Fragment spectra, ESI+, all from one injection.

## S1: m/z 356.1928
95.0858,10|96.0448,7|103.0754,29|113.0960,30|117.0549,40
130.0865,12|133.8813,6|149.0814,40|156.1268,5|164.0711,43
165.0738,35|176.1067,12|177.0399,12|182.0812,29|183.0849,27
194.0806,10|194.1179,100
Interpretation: Formula candidates: C14H30NO9+, score 0.58. If C14H30NO9+: assigned ions: 194.1179 C11H16NO2+, 194.0806 C10H12NO3+, 182.0812 C9H12NO3+, 177.0399 C6H9O6+, 176.1067 C11H14NO+, 164.0711 C9H10NO2+, 149.0814 C6H13O4+, 117.0549 C5H9O3+, 113.0960 C7H13O+, 103.0754 C5H11O2+, 95.0858 C7H11+. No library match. Observed at 34 s.

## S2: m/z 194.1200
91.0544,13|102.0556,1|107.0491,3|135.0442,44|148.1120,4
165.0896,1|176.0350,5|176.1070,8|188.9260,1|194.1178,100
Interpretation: Likely formula C11H15NO2 ([M+H]+, ion C11H16NO2+). Estimated probability 0.84. Observed at 36 s.
Candidates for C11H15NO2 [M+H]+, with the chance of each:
- 1,3-Benzodioxolylbutanamine, CCC(N)Cc1ccc2c(c1)OCO2: 0.04
- CNC(C)Cc1cccc(C(=O)O)c1 (in silico): 0.03
- 2-phenyl-2-(propan-2-ylamino)acetic acid, CC(C)NC(C(=O)O)c1ccccc1: 0.03
- other: 0.90
Annotated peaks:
- 91.0544 C7H7+
- 107.0491 C7H7O+ (C4H9NO lost)
- 135.0442 C8H7O2+ (C3H9N lost)
- 148.1120 C10H14N+ (CH2O2 lost)
- 176.1070 C11H14NO+ (H2O lost)
- 194.1178 precursor

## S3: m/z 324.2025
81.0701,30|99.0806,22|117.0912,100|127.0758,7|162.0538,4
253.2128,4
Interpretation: Likely formula C14H26O7 ([M+NH4]+, ion C14H30NO7+). Estimated probability 0.82. Observed at 45 s.
Annotated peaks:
- 81.0701 C6H9+
- 99.0806 C6H11O+
- 117.0912 C6H13O2+
- 127.0758 C7H11O2+

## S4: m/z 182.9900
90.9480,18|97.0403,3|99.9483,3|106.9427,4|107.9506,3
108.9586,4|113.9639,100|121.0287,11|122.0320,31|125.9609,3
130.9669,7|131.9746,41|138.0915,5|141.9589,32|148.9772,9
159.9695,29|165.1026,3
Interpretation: Reads as inorganic or metal-containing ion. Estimated probability 0.80. Observed at 49 s.

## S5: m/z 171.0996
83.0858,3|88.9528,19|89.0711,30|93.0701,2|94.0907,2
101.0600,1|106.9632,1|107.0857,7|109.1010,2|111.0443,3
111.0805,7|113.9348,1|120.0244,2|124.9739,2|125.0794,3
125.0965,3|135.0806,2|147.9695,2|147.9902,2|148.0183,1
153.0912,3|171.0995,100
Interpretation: Low-mass fragments fit 111.0443 C6H7O2+, 109.1010 C8H13+. No formula scored well. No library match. Observed at 94 s.

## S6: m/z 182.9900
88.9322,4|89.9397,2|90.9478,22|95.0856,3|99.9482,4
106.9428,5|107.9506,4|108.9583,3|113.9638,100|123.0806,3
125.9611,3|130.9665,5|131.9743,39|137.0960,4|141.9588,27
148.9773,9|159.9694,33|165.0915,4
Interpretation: Reads as inorganic or metal-containing ion. Estimated probability 0.80. Observed at 102 s.

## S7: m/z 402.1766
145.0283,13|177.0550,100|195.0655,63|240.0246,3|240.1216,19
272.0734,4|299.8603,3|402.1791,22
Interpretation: Tentative composition C18H28NO9+. Estimated probability 0.73. Observed at 115 s.
Annotated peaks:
- 145.0283 C9H5O2+
- 177.0550 C10H9O3+
- 195.0655 C10H11O4+
- 402.1791 precursor

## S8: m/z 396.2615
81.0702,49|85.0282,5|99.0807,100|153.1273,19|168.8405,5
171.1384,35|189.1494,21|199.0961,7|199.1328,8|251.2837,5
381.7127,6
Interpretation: Low-mass fragments fit 171.1384 C10H19O2+, 99.0807 C6H11O+, 85.0282 C4H5O2+, 81.0702 C6H9+. Formula candidates: C18H38NO8+, score 0.18. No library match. Observed at 115 s.

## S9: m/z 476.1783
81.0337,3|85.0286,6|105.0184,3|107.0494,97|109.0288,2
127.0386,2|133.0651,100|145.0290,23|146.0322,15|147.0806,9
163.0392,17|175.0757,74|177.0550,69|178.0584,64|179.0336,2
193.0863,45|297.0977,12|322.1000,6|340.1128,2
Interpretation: Tentative composition C20H30NO12+. Estimated probability 0.70. Observed at 124 s.
Annotated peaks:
- 85.0286 C4H5O2+
- 107.0494 C7H7O+
- 133.0651 C9H9O+
- 145.0290 C9H5O2+
- 147.0806 C10H11O+
- 163.0392 C9H7O3+
- 175.0757 C11H11O2+
- 177.0550 C10H9O3+
- 193.0863 C11H13O3+
- 297.0977 C14H17O7+
- 322.1000 C8H20NO12+

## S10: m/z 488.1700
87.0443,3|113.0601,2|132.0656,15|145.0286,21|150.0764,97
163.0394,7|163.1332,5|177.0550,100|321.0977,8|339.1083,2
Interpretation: Low-mass fragments fit 132.0656 C5H10NO3+. Formula candidates: C21H31NO10P+, score 0.13. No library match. Observed at 133 s.

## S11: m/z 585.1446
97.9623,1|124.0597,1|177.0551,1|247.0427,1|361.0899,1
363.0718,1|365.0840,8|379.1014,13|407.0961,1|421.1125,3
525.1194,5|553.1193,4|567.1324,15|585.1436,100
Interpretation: Likely formula C23H30O16 ([M+Na]+, ion C23H30NaO16+). Estimated probability 0.84. Observed at 135 s.
Annotated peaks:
- 177.0551 C10H9O3+
- 247.0427 C7H12NaO8+
- 361.0899 C16H18NaO8+
- 363.0718 C17H15O9+
- 365.0840 C15H18NaO9+
- 553.1193 C22H26NaO15+ (CH4O lost)
- 567.1324 C23H28NaO15+ (H2O lost)
- 585.1436 precursor

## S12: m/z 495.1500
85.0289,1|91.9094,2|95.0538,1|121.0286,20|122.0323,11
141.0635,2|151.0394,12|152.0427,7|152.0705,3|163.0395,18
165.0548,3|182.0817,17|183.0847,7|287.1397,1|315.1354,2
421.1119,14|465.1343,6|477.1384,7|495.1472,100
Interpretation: Neutral losses: H2O to 477.1384. Low-mass fragments fit 85.0289 C4H5O2+. Formula candidates: C22H24N4NaO8+, score 0.09. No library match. Observed at 139 s.

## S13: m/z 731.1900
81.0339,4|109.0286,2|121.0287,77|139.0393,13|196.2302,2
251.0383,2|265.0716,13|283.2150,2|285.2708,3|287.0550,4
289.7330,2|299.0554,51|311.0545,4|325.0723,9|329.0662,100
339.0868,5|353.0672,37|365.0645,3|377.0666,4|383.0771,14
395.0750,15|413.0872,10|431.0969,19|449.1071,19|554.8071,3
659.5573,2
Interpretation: Low-mass fragments fit 139.0393 C7H7O3+. Formula candidates: C40H31N2O12+, score 0.09. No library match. Observed at 139 s.

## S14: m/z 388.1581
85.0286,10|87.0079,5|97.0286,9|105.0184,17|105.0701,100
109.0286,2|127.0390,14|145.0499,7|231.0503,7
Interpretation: Tentative composition C15H27NNaO9+. This ion alone may not settle the call. Estimated probability 0.53. Observed at 155 s.
Annotated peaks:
- 85.0286 C4H5O2+
- 87.0079 C3H3O3+
- 97.0286 C5H5O2+
- 105.0184 C3H5O4+
- 105.0701 C8H9+
- 127.0390 C6H7O3+
- 145.0499 C6H9O4+
- 231.0503 C9H11O7+

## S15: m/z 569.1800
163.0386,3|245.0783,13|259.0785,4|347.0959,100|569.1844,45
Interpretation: Formula candidates: C19H34N2NaO16+, score 0.14. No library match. Observed at 172 s.

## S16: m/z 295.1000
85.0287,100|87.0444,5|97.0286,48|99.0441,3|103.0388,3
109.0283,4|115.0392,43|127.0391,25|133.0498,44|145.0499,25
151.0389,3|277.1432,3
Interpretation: Formula candidates: C15H19O4S+, score 0.78; C9H20NaO9+, score 0.17. Top candidate: [M+H]+ of C15H18O4S. If C15H19O4S+: assigned ions: 145.0499 C6H9O4+, 133.0498 C5H9O4+, 127.0391 C6H7O3+, 115.0392 C5H7O3+, 97.0286 C5H5O2+, 87.0444 C4H7O2+, 85.0287 C4H5O2+. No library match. Observed at 184 s.

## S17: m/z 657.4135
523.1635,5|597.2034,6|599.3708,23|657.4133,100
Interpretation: Tentative composition C40H58NaO6+. Estimated probability 0.59. Observed at 320 s.
Annotated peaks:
- 599.3708 C37H52NaO5+ (C3H6O lost)
- 657.4133 precursor

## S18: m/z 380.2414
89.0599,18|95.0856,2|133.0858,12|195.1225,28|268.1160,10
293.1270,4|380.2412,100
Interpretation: Tentative composition C19H35NNaO5+. Estimated probability 0.56. Observed at 320 s.
Annotated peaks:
- 95.0856 C7H11+
- 195.1225 C8H19O5+
- 268.1160 C11H19NNaO5+
- 380.2412 precursor

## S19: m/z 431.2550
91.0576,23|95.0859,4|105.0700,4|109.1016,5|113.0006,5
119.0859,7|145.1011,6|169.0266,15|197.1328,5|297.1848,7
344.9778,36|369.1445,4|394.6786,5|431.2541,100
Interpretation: Tentative composition C27H36NaO3+. This ion alone may not settle the call. Observed at 321 s.

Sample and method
Organism or sample type: Cucumis melo
MS platform: Q Exactive
Sample metadata: material: leaf 1; treatment: Pseudomonas 1606 and 3610 together
Data set: bacterized plants
